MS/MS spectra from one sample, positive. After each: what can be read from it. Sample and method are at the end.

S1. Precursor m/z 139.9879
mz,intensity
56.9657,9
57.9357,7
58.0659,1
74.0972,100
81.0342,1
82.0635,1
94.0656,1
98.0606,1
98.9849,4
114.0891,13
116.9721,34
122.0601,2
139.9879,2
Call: Likely inorganic or metal-containing ion. A better scan would help confirm this. Estimated probability 0.78. Eluted at 3.0 min.

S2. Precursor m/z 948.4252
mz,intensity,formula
70.0660,12,C4H8N+
72.0815,9,C4H10N+
91.0549,5,C7H7+
120.0811,91,C8H10N+
130.0653,48,C9H8N+
132.0811,5,C9H10N+
136.0759,55,C8H10NO+
146.0601,23,C9H8NO+
159.0919,24,C10H11N2+
169.0763,9,C11H9N2+
170.0604,7,C11H8NO+
181.0977,11,C9H13N2O2+
188.0708,100,C11H10NO2+
205.0974,56,C11H13N2O2+
209.0920,6,C10H13N2O3+
215.0813,15,C12H11N2O2+
229.1337,26,C14H17N2O+
232.1090,4,C12H14N3O2+
257.1287,42,C15H17N2O2+
276.1349,6,C14H18N3O3+
285.1228,19,
302.1497,20,C16H20N3O3+
314.1497,10,C17H20N3O3+
373.1878,15,
516.2601,7,
560.2513,31,
577.2770,9,
948.4218,16,C49H58N9O11+ precursor
Call: C49H58N9O11+; most likely C49H57N9O11 as [M+H]+. No structure assigned. Class: Carboxylic acids and derivatives. Estimated probability 0.89. Eluted at 2.4 min.

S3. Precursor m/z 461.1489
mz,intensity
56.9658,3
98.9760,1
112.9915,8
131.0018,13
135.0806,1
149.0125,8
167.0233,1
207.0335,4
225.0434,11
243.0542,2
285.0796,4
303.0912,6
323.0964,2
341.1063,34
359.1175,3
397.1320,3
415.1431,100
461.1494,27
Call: Precursor loses CH2O2 to 415.1431. Candidate ion formulas, none certain: C21H25N4O6S+, score 0.58. If right, neutral C21H24N4O6S, [M+H]+. Under C21H25N4O6S+: fragments: 415.1431 C20H23N4O4S+, 285.0796 C13H17O5S+, 225.0434 C7H13O6S+. Eluted at 2.4 min.

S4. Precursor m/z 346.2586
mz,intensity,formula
55.0551,5,C4H7+
57.0343,2,
67.0551,28,C5H7+
69.0707,8,C5H9+
71.0499,3,
79.0551,8,C6H7+
81.0706,11,C6H9+
83.0861,5,C6H11+
91.0548,5,C7H7+
93.0703,9,C7H9+
95.0862,13,C7H11+
97.0652,2,
97.1015,14,C7H13+
105.0703,5,C8H9+
107.0859,16,C8H11+
109.1015,48,C8H13+
119.0858,9,C9H11+
121.1013,4,C9H13+
125.0964,11,C8H13O+
133.1013,5,C10H13+
137.0961,3,
147.1166,4,
149.0962,3,
155.1067,12,C9H15O2+
173.1173,100,C9H17O3+
189.1122,10,C9H17O4+
275.2000,21,C18H27O2+ loss of H9NO3
293.2110,9,C18H29O3+ loss of 2 H2O + NH3
Call: C18H36NO5+; most likely C18H32O5 as [M+NH4]+. No structure assigned. Class: Fatty Acyls. Estimated probability 0.86. Eluted at 2.5 min.

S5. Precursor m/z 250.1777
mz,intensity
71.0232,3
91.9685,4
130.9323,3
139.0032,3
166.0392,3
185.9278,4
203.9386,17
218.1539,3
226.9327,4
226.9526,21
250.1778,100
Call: Likely inorganic or metal-containing ion. Estimated probability 0.80. Eluted at 3.0 min.

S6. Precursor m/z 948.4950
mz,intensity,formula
70.0658,5,C4H8N+
120.0815,27,C8H10N+
130.0654,12,C9H8N+
136.0757,12,C8H10NO+
146.0602,9,C9H8NO+
159.0918,10,
181.0964,4,
188.0708,29,C11H10NO2+
205.0975,17,
215.0811,5,
229.1347,5,
241.1364,3,
257.1282,14,
267.9925,3,C4H7NNaO11+
281.1264,4,C14H19NO5+•
285.1239,7,
302.1502,4,C16H23NaO4+•
314.1512,5,C20H21NNaO+
373.1865,8,C18H29O8+
560.2503,16,C29H38NO10+
892.8325,4,
948.4927,100,C47H75NNaO17+ precursor
Call: C47H75NNaO17+; most likely C47H75NO17 as [M+Na]+. No structure assigned. Another ion of the same compound would help confirm this. Estimated probability 0.75. Eluted at 2.4 min.

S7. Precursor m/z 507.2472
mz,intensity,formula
53.0266,5,
70.0898,5,
155.0099,6,
216.9698,6,
216.9891,6,
238.0842,9,C13H13NNaO2+
268.1433,6,
403.2007,28,
463.2197,12,C25H32N2NaO5+ loss of C2H4O
489.2368,9,C27H34N2NaO5+ loss of H2O
507.2473,100,C27H36N2NaO6+ precursor
Call: Ion formula probably C27H36N2NaO6+. Another ion of the same compound would help confirm this. Estimated probability 0.84. Eluted at 2.3 min.

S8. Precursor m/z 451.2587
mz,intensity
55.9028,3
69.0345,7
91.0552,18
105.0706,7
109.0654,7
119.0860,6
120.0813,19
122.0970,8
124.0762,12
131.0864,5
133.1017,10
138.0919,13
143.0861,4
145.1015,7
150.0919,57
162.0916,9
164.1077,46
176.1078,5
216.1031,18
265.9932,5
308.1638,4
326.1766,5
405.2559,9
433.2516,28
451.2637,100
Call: By mass alone: 164.1077 C10H14NO+, 150.0919 C9H12NO+, 145.1015 C11H13+, 143.0861 C11H11+, 138.0919 C8H12NO+, 133.1017 C10H13+, 131.0864 C10H11+, 124.0762 C7H10NO+, 122.0970 C8H12N+, 120.0813 C8H10N+, 119.0860 C9H11+, 109.0654 C7H9O+, 105.0706 C8H9+. Possible markers: 120.0813 (phenylalanine immonium). Eluted at 2.8 min.

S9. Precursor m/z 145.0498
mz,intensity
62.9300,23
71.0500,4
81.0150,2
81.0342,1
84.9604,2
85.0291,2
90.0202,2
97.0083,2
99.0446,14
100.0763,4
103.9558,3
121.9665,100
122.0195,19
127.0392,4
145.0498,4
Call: The ion is C6H9O4+. Much of the strong signal is not assigned to this ion. Eluted at 2.7 min.

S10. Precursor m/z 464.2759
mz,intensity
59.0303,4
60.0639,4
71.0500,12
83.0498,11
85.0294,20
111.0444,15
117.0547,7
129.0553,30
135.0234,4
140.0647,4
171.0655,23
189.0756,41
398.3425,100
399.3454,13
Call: By mass alone: 129.0553 C6H9O3+, 117.0547 C5H9O3+, 111.0444 C6H7O2+, 83.0498 C5H7O+. Eluted at 2.3 min.

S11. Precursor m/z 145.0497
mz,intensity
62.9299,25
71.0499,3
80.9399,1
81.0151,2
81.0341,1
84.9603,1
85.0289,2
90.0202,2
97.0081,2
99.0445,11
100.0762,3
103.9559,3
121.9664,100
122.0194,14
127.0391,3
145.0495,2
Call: The ion is C6H9O4+. Much of the strong signal is not assigned to this ion. Eluted at 3.1 min.

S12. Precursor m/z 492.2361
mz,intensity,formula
127.1177,1,
184.8550,1,
238.0837,12,C13H13NNaO2+
285.0223,1,
430.1988,2,
448.2102,53,C25H31NNaO5+ loss of C2H4O
474.2253,2,
492.2366,100,C27H35NNaO6+ precursor
Call: C27H35NNaO6+; most likely C27H35NO6 as [M+Na]+. No structure assigned. Another ion of the same compound would help confirm this. Estimated probability 0.79. Eluted at 3.0 min.

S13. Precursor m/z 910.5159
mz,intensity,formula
69.0346,2,C4H5O+
71.0500,9,C4H7O+
85.0292,14,C4H5O2+
98.0970,11,C6H12N+
109.1019,2,C8H13+
111.0449,2,C6H7O2+
114.0918,13,C6H12NO+
121.1010,2,C9H13+
126.1285,2,C8H16N+
129.0545,5,C6H9O3+
131.0855,1,C10H11+
133.1016,1,C10H13+
147.1175,3,C11H15+
157.1016,4,C12H13+
159.1176,1,C12H15+
173.1346,1,
175.1129,1,C12H15O+
186.1498,2,C10H20NO2+
253.1945,13,C19H25+
271.2050,8,C19H27O+
380.3338,2,
398.3428,5,C27H44NO+
438.3375,2,C29H44NO2+
456.3478,14,C29H46NO3+
618.4026,2,C35H56NO8+
750.4455,2,C40H64NO12+
764.4603,3,C41H66NO12+
910.5156,100,C47H76NO16+ precursor
Call: C47H76NO16+; most likely C47H75NO16 as [M+H]+. No structure assigned. Class: Steroids and steroid derivatives. Estimated probability 0.86. Eluted at 2.4 min.
Possible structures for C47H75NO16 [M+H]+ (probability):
- 25% CC(=O)OC1CC(C)CN2C3CC4C5CC=C6CC(OC7OC(CO)C(OC8OC(C)C(O)C(O)C8O)C(O)C7OC7OC(C)C(O)C(O)C7O)CCC6(C)C5CCC4(C)C3C(C)C12
- 11% CC(=O)N1CC(C)CCC12OC1CC3C4CC=C5CC(OC6OC(CO)C(OC7OC(C)C(O)C(O)C7O)C(O)C6OC6OC(C)C(O)C(O)C6O)CCC5(C)C4CCC3(C)C1C2C (in silico)
- 64% none of these

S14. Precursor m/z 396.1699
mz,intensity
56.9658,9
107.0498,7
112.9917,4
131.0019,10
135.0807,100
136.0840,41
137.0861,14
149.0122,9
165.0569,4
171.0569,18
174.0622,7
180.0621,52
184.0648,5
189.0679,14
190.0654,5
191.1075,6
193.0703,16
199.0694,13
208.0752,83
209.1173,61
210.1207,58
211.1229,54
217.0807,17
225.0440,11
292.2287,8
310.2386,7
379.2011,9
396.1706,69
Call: By mass alone: 135.0807 C9H11O+, 107.0498 C7H7O+. Eluted at 2.4 min.

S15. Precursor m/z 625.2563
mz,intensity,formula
81.0705,4,
91.0548,12,C7H7+
109.0651,100,C7H9O+
120.0810,5,C8H10N+
121.0650,21,C8H9O+
130.0499,6,C5H8NO3+
149.0958,9,C10H13O+
200.1068,4,
201.0549,9,C12H9O3+
237.0910,4,
264.1377,7,C18H18NO+
265.0856,14,C17H13O3+
292.0723,10,C18H12O4+•
292.1695,4,C20H22NO+
293.0800,14,
307.0959,29,C19H15O4+
308.0677,6,
310.1791,9,
323.0923,6,C19H15O5+
325.1067,43,C19H17O5+
347.1884,4,
351.0856,29,C20H15O6+
356.2016,5,C25H26NO+
382.2155,9,
400.2255,9,
418.2367,34,
462.1911,23,C27H28NO6+
625.2521,19,C36H37N2O8+ precursor
Call: [M+H]+ of C36H36N2O8; a weak lead is Grossamide or its isomer, COc1cc(C2Oc3c(OC)cc(C=CC(=O)NCCc4ccc(O)cc4)cc3C2C(=O)NCCc2ccc(O)cc2)ccc1O or something close to it. A better scan would help confirm this. Estimated probability 0.59. Eluted at 2.7 min.
Possible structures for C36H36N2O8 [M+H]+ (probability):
- 34% Grossamide or its isomer, COc1cc(C2Oc3c(OC)cc(C=CC(=O)NCCc4ccc(O)cc4)cc3C2C(=O)NCCc2ccc(O)cc2)ccc1O
- 66% none of these

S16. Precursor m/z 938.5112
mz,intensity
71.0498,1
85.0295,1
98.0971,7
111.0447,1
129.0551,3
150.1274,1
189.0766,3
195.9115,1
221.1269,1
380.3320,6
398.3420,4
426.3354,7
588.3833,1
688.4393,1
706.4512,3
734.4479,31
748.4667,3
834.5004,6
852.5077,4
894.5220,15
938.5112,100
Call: Precursor loses CO2 to 894.5220. By mass alone: 129.0551 C6H9O3+, 98.0971 C6H12N+. Eluted at 2.3 min.

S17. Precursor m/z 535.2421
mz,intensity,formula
59.9764,3,
59.9796,4,
240.0988,4,
257.9461,4,
321.1344,6,C17H21O6+
339.1440,6,C17H23O7+
412.1895,9,C25H27NNaO3+
430.1980,62,C25H29NNaO4+
474.2255,63,C27H33NNaO5+ loss of CH3NO2
509.9297,4,
535.2409,100,C28H36N2NaO7+ precursor
Call: Ion formula probably C28H36N2NaO7+. Another ion of the same compound would help confirm this. Estimated probability 0.71. Eluted at 2.8 min.

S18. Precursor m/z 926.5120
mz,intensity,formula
70.0658,5,C4H8N+
71.0500,15,C4H7O+
81.0706,2,
84.0816,36,C5H10N+
85.0291,29,C4H5O2+
91.9630,3,
93.0704,2,
98.0969,4,C6H12N+
109.0653,25,C7H9O+
112.0762,3,
114.0918,13,C6H12NO+
121.1015,10,C9H13+
123.0807,4,C8H11O+
126.0915,22,C7H12NO+
129.0550,6,C6H9O3+
145.1015,13,C11H13+
163.1118,100,C11H15O+
213.1637,7,C16H21+
222.1490,45,C13H20NO2+
224.1657,4,
251.1801,9,C19H23+
418.3093,5,
436.3210,31,C29H42NO2+
454.3313,19,C29H44NO3+
472.3421,6,C29H46NO4+
616.3846,3,
762.4361,3,
908.5035,7,C47H74NO16+ loss of H2O
Call: C47H76NO17+; most likely C47H75NO17 as [M+H]+. No structure assigned. Class: Steroids and steroid derivatives. Estimated probability 0.82. Eluted at 2.4 min.

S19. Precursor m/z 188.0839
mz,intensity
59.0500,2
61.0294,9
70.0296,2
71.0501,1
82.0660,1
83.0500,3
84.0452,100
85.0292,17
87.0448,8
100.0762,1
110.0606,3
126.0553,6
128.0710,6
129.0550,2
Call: By mass alone: 84.0452 C4H6NO+. Possible markers: 84.0452 (glutamate or glutamine fragment). Candidate ion formulas, none certain: C8H15NO2P+, score 0.30. Eluted at 2.2 min.

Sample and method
Acquired on: Orbitrap
Sample: run type: pooled QC
Keywords: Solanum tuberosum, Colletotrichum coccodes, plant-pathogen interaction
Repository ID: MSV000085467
